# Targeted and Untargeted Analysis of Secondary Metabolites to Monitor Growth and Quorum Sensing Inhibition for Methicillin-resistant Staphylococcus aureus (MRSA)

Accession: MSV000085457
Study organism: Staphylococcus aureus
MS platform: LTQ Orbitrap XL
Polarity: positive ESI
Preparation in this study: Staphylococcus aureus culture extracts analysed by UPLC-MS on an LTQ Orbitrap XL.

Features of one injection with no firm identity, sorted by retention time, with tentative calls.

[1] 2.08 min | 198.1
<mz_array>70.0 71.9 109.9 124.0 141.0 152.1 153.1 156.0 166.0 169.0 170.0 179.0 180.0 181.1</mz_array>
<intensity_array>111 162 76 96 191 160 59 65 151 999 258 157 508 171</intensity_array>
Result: Best ion formula, uncertain: C8H12N3O3+. The call may need more than this one scan.

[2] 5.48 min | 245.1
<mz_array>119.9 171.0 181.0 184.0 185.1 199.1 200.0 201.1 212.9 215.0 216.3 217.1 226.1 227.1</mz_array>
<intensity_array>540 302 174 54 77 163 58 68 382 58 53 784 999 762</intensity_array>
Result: [M+Na]+ of C12H14O4; best candidate, uncertain: Monobutyl phthalate, CCCCOC(=O)c1ccccc1C(=O)O.

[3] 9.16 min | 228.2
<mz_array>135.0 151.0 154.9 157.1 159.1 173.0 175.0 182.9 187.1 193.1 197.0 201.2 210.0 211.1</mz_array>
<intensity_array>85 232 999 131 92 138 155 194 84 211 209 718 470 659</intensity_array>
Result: Best ion formula, uncertain: C13H26NO2+.

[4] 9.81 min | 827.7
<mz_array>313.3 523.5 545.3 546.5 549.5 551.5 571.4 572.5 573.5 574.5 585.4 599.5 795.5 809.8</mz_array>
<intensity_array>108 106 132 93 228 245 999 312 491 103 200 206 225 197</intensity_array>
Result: Best ion formula, uncertain: C53H95O6+.
